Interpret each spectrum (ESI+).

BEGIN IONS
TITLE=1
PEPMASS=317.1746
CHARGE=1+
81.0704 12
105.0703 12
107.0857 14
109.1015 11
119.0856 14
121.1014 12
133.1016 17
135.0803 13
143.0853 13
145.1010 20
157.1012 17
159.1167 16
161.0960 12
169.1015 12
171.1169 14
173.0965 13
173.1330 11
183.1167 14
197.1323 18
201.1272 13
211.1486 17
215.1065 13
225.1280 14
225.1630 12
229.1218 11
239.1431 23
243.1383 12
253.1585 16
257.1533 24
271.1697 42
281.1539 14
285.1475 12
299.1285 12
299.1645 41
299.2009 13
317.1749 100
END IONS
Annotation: Ion C19H25O4+, likely [M+H]+ of C19H24O4; structure open. (p = 0.74). Observed at 8.5 min.
Fragment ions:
- 81.0704 C6H9+
- 105.0703 C8H9+
- 107.0857 C8H11+
- 109.1015 C8H13+
- 119.0856 C9H11+ (C10H14O4 lost)
- 121.1014 C9H13+ (C10H12O4 lost)
- 135.0803 C9H11O+ (C10H14O3 lost)
- 143.0853 C11H11+ (C8H14O4 lost)
- 157.1012 C12H13+ (C7H12O4 lost)
- 159.1167 C12H15+ (C7H10O4 lost)
- 161.0960 C11H13O+ (C8H12O3 lost)
- 169.1015 C13H13+ (C6H12O4 lost)
- 171.1169 C13H15+ (C6H10O4 lost)
- 173.0965 C12H13O+ (C7H12O3 lost)
- 173.1330 C13H17+ (C6H8O4 lost)
- 183.1167 C14H15+ (C5H10O4 lost)
- 197.1323 C15H17+ (C4H8O4 lost)
- 201.1272 C14H17O+ (C5H8O3 lost)
- 211.1486 C16H19+ (C3H6O4 lost)
- 215.1065 C14H15O2+ (C5H10O2 lost)
- 225.1280 C16H17O+ (C3H8O3 lost)
- 239.1431 C17H19O+ (C2H6O3 lost)
- 243.1383 C16H19O2+ (C3H6O2 lost)
- 271.1697 C18H23O2+ (CH2O2 lost)
- 281.1539 C19H21O2+ (2 H2O lost)
- 299.1645 C19H23O3+ (H2O lost)
- 317.1749 C19H25O4+ precursor

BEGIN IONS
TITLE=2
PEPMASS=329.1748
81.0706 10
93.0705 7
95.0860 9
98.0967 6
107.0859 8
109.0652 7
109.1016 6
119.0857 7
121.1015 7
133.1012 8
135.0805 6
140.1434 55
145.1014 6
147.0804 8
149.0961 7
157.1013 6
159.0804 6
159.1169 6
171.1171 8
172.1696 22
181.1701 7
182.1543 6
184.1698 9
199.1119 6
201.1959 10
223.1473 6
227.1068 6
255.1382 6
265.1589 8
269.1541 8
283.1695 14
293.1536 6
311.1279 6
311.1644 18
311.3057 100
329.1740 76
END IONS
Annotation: The ion is C20H25O4+. Some main peaks are unassigned, so the spectrum may be mixed. Observed at 8.6 min.

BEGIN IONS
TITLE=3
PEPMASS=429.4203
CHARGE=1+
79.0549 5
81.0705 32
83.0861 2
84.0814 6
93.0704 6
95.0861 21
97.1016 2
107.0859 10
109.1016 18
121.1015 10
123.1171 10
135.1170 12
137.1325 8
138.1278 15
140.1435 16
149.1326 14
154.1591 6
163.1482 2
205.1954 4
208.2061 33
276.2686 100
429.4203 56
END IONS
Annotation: [M+H]+ of C29H52N2; a weak lead is CC(C)=CCNCCCCN(CC=C(C)C)CC1C(C)=CCC2C(C)(C)CCCC12C or something close to it. (p = 0.51). Observed at 8.6 min.
Fragment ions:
- 79.0549 C6H7+
- 81.0705 C6H9+
- 84.0814 C5H10N+
- 93.0704 C7H9+
- 95.0861 C7H11+
- 107.0859 C8H11+
- 109.1016 C8H13+
- 121.1015 C9H13+
- 123.1171 C9H15+
- 135.1170 C10H15+
- 137.1325 C10H17+
- 138.1278 C9H16N+
- 140.1435 C9H18N+
- 149.1326 C11H17+
- 154.1591 C10H20N+
- 205.1954 C15H25+
- 208.2061 C14H26N+
- 276.2686 C19H34N+ (C10H19N lost)
- 429.4203 C29H53N2+ precursor
Possible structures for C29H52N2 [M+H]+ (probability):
- 19% CC(C)=CCNCCCCN(CC=C(C)C)CC1C(C)=CCC2C(C)(C)CCCC12C
- 10% CC(C)=CCCC(C)=CCCC(C)=CCNCCCCNCC=C(C)CCC=C(C)C (in silico)
- 71% none of these

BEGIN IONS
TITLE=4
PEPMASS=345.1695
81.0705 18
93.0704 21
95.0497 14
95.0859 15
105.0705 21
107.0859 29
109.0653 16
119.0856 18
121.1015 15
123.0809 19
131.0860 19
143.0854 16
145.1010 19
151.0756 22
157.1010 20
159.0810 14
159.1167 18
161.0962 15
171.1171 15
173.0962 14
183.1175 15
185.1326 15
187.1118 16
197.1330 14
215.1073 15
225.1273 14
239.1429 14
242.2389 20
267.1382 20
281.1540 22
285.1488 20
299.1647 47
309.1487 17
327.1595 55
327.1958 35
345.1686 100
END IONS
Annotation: Precursor loses H2O to 327.1595, CH2O2 to 299.1647, C2H4O2 to 285.1488, CH2O2 + H2O to 281.1540. Low-mass fragments fit 173.0962 C12H13O+, 171.1171 C13H15+, 161.0962 C11H13O+, 131.0860 C10H11+, 123.0809 C8H11O+, 121.1015 C9H13+, 119.0856 C9H11+, 109.0653 C7H9O+, 107.0859 C8H11+, 105.0705 C8H9+, 95.0859 C7H11+, 95.0497 C6H7O+, 93.0704 C7H9+, 81.0705 C6H9+. Observed at 8.6 min.

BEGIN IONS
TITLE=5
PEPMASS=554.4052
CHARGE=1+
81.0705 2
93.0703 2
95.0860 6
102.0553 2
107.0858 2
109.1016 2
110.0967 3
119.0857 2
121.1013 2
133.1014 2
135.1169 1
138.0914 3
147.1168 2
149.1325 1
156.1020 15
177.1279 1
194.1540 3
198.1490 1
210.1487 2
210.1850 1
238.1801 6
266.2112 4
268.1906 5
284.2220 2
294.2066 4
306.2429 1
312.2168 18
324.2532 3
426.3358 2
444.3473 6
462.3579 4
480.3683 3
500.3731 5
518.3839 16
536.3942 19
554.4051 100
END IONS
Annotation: The ion is C31H56NO7+. (p = 0.91). Observed at 8.6 min.
Fragment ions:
- 81.0705 C6H9+
- 93.0703 C7H9+
- 95.0860 C7H11+
- 102.0553 C4H8NO2+
- 107.0858 C8H11+
- 109.1016 C8H13+
- 110.0967 C7H12N+
- 119.0857 C9H11+
- 121.1013 C9H13+
- 135.1169 C10H15+
- 138.0914 C8H12NO+
- 147.1168 C11H15+
- 149.1325 C11H17+
- 156.1020 C8H14NO2+
- 177.1279 C12H17O+
- 194.1540 C12H20NO+
- 198.1490 C11H20NO2+
- 210.1487 C12H20NO2+
- 210.1850 C13H24NO+
- 238.1801 C14H24NO2+
- 268.1906 C15H26NO3+
- 294.2066 C17H28NO3+
- 306.2429 C19H32NO2+
- 554.4051 C31H56NO7+ precursor

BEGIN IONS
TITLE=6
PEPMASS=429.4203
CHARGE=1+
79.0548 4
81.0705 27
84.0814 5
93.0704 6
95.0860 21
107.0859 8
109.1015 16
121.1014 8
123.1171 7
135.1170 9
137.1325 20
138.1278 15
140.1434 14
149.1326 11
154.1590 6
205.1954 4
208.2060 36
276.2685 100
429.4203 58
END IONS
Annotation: [M+H]+ of C29H52N2; a weak lead is CC(C)=CCNCCCCN(CC=C(C)C)CC1C(C)=CCC2C(C)(C)CCCC12C or something close to it. (p = 0.51). Observed at 8.7 min.
Fragment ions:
- 79.0548 C6H7+
- 81.0705 C6H9+
- 84.0814 C5H10N+
- 93.0704 C7H9+
- 95.0860 C7H11+
- 107.0859 C8H11+
- 109.1015 C8H13+
- 121.1014 C9H13+
- 123.1171 C9H15+
- 135.1170 C10H15+
- 137.1325 C10H17+
- 138.1278 C9H16N+
- 140.1434 C9H18N+
- 149.1326 C11H17+
- 154.1590 C10H20N+
- 205.1954 C15H25+
- 208.2060 C14H26N+
- 276.2685 C19H34N+ (C10H19N lost)
- 429.4203 C29H53N2+ precursor
Possible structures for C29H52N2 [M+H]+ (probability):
- 19% CC(C)=CCNCCCCN(CC=C(C)C)CC1C(C)=CCC2C(C)(C)CCCC12C
- 10% CC(C)=CCCC(C)=CCCC(C)=CCNCCCCNCC=C(C)CCC=C(C)C (in silico)
- 71% none of these

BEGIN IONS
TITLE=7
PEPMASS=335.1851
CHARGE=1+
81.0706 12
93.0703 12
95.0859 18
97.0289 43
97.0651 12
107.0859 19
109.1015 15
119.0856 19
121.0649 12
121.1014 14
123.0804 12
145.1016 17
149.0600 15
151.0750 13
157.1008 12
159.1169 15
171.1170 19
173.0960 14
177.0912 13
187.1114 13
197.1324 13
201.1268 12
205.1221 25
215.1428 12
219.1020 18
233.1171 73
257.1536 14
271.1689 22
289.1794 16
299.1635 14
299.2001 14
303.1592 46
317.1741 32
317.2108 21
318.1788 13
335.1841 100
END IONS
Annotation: Precursor loses CH4O to 303.1592, CH2O2 + H2O to 271.1689. Low-mass fragments fit 171.1170 C13H15+, 159.1169 C12H15+, 123.0804 C8H11O+, 121.1014 C9H13+, 121.0649 C8H9O+, 119.0856 C9H11+, 109.1015 C8H13+, 107.0859 C8H11+, 97.0651 C6H9O+, 97.0289 C5H5O2+, 95.0859 C7H11+, 93.0703 C7H9+, 81.0706 C6H9+. Observed at 8.7 min.

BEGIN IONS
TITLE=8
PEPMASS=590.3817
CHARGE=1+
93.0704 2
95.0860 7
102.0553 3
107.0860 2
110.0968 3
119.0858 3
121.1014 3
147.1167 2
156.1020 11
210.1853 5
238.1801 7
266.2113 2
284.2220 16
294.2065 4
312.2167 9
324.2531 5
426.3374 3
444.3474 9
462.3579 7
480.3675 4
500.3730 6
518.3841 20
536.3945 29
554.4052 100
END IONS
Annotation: Low-mass fragments fit 156.1020 C8H14NO2+, 95.0860 C7H11+. Observed at 8.7 min.

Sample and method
Source given for the study: environmental samples
Mass spectrometer: Q Exactive
Preparation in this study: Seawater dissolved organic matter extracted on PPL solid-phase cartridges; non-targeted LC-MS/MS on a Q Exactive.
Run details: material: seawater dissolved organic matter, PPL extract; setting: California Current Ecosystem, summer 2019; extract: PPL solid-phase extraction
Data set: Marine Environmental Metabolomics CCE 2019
